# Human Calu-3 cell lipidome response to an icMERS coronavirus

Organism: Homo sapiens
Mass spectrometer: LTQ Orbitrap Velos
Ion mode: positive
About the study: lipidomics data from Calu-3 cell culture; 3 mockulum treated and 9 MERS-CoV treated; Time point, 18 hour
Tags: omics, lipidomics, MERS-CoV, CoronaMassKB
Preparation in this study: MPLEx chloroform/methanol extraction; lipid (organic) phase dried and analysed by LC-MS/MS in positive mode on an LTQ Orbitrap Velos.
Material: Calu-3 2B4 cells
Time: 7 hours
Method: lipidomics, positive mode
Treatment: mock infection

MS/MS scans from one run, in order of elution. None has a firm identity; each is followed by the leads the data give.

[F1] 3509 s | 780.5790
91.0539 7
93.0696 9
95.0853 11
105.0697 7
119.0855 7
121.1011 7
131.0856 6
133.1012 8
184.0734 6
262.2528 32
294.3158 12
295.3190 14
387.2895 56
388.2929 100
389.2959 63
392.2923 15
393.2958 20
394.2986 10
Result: Ion formula probably C45H81NO7P+. The selected precursor is its M+2 isotope peak. (p = 0.84)

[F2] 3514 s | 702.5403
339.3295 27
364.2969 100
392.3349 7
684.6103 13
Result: Composition C39H77NO7P+; not identified further. A better scan would help confirm this. (p = 0.97).
Peak assignments: 364.2969: C19H43NO3P+

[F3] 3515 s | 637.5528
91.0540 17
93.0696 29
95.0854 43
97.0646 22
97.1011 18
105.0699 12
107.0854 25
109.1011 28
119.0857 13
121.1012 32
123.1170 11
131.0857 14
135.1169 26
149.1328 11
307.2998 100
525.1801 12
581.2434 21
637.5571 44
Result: Ion formula probably C43H73O3+.
Peak assignments: 637.5571: C43H73O3+ (precursor); 307.2998: C21H39O+; 149.1328: C11H17+; 135.1169: C10H15+; 131.0857: C10H11+; 123.1170: C9H15+; 121.1012: C9H13+; 119.0857: C9H11+; 109.1011: C8H13+; 107.0854: C8H11+; 105.0699: C8H9+; 97.1011: C7H13+; 97.0646: C6H9O+; 95.0854: C7H11+; 93.0696: C7H9+; 91.0540: C7H7+

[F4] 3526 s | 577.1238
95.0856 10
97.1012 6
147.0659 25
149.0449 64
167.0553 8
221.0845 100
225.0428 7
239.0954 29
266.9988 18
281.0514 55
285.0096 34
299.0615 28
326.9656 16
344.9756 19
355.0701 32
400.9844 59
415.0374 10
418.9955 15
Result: By mass alone: 97.1012 C7H13+, 95.0856 C7H11+.

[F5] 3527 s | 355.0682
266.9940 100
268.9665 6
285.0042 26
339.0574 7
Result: Reads as siloxane background ion. A better scan would help confirm this. (p = 0.93)

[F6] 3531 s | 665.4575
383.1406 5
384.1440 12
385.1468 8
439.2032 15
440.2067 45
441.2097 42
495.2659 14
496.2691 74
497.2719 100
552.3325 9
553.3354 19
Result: Ion formula probably C42H64O4P+. The selected precursor is its M+2 isotope peak.

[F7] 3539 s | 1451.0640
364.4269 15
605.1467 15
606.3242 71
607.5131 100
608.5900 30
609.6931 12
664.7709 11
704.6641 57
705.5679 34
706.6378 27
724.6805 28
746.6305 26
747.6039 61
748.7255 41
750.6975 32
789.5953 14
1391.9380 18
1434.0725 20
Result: Ion formula probably C79H154NO17P2+. Much of the strong signal is not assigned to this ion.

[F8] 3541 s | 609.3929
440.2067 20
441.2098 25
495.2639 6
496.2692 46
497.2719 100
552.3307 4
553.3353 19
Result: Ion formula probably C38H56O4P+. The selected precursor is its M+2 isotope peak.

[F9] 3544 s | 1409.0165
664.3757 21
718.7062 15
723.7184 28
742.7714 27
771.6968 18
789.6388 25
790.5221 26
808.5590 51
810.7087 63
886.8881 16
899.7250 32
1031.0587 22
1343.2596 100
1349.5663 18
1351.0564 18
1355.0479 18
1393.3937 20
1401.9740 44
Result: Ion formula probably C76H148NO17P2+. Much of the strong signal is not assigned to this ion.

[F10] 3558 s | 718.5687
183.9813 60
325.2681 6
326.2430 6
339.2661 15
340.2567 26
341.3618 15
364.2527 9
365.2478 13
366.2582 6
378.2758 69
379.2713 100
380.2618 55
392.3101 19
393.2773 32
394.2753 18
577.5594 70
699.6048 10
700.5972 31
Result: Ion formula probably C40H81NO7P+. A better scan would help confirm this. (p = 0.70).
Peak assignments: 393.2773: C20H42O5P+; 379.2713: C22H37NO4+•; 378.2758: C19H41NO4P+; 365.2478: C25H33O2+; 339.2661: C17H40O4P+

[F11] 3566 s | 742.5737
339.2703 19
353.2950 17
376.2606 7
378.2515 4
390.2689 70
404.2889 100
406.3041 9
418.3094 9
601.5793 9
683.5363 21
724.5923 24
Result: Composition C42H81NO7P+; not identified further. A better scan would help confirm this.

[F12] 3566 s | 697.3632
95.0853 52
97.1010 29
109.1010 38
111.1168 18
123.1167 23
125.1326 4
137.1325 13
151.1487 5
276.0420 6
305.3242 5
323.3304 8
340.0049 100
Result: By mass alone: 151.1487 C11H19+, 137.1325 C10H17+, 123.1167 C9H15+, 111.1168 C8H15+, 109.1010 C8H13+, 97.1010 C7H13+, 95.0853 C7H11+.

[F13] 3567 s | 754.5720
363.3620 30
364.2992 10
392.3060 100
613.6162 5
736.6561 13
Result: Ion formula probably C43H81NO7P+. A better scan would help confirm this. (p = 0.79).
Peak assignments: 363.3620: C25H47O+

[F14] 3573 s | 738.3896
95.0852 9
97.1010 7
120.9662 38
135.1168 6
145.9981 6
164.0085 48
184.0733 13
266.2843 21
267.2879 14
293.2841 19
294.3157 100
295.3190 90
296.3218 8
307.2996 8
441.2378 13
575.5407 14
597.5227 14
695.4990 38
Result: By mass alone: 135.1168 C10H15+, 97.1010 C7H13+, 95.0852 C7H11+.

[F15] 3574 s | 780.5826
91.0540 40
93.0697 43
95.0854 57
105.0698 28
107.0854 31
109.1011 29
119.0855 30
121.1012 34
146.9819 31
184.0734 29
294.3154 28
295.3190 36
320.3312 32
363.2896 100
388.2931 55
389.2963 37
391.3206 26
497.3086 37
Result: By mass alone: 121.1012 C9H13+, 119.0855 C9H11+, 109.1011 C8H13+, 107.0854 C8H11+, 105.0698 C8H9+, 95.0854 C7H11+, 93.0697 C7H9+, 91.0540 C7H7+.

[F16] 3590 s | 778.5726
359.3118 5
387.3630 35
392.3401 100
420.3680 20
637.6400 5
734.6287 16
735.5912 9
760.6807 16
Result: Composition C45H81NO7P+; not identified further. A better scan would help confirm this. (p = 0.98).
Peak assignments: 387.3630: C27H47O+

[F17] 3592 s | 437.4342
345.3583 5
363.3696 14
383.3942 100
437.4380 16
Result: Ion formula probably C29H57O2+. Another ion of the same compound would help confirm this. Much of the strong signal is not assigned to this ion.

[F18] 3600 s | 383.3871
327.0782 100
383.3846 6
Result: C25H51O2+; most likely C25H50O2 as [M+H]+. No structure assigned. Much of the strong signal is not assigned to this ion.

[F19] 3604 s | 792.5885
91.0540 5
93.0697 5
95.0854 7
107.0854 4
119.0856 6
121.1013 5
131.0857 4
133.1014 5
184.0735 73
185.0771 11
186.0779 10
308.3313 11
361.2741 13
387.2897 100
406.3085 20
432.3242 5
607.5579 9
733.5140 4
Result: Ion formula probably C46H83NO7P+. Likely class: Glycerophospholipids. (p = 0.80).
Peak assignments: 733.5140: C43H74O7P+; 432.3242: C23H47NO4P+; 406.3085: C21H45NO4P+; 387.2897: C25H39O3+; 361.2741: C23H37O3+; 308.3313: C21H42N+; 184.0735: C5H15NO4P+; 133.1014: C10H13+; 131.0857: C10H11+; 121.1013: C9H13+; 119.0856: C9H11+; 107.0854: C8H11+; 95.0854: C7H11+; 93.0697: C7H9+; 91.0540: C7H7+

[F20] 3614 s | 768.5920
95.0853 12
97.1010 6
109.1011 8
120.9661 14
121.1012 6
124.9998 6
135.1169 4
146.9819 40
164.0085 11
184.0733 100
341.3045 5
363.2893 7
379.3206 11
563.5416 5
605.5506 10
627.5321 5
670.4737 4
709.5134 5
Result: By mass alone: 121.1012 C9H13+, 109.1011 C8H13+, 97.1010 C7H13+, 95.0853 C7H11+.

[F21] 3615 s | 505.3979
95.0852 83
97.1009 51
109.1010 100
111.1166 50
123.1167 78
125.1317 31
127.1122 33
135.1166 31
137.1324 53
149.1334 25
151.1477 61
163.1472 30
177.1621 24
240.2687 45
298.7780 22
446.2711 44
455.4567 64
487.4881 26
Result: Ion formula probably C30H53N2O4+. A better scan would help confirm this. (p = 0.70).
Peak assignments: 240.2687: C16H34N+; 163.1472: C12H19+; 151.1477: C11H19+; 149.1334: C11H17+; 137.1324: C10H17+; 135.1166: C10H15+; 127.1122: C8H15O+; 125.1317: C9H17+; 123.1167: C9H15+; 111.1166: C8H15+; 109.1010: C8H13+; 97.1009: C7H13+; 95.0852: C7H11+

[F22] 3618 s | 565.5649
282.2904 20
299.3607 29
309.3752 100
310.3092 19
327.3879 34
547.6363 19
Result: Composition C36H73N2O2+; not identified further. A better scan would help confirm this. Much of the strong signal is not assigned to this ion.

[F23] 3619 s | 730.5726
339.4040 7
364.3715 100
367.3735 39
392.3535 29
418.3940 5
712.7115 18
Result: Composition C41H81NO7P+; not identified further. A better scan would help confirm this. (p = 0.97).
Peak assignments: 392.3535: C25H46NO2+

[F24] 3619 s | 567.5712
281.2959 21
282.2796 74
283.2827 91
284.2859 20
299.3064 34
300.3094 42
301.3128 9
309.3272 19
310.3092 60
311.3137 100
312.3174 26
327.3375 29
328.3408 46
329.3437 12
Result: Composition C36H73N2O2+; not identified further. The selected precursor is its M+2 isotope peak.

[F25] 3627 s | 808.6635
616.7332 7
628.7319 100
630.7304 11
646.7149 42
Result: Composition C48H90NO8+; not identified further. A better scan would help confirm this. Much of the strong signal is not assigned to this ion.
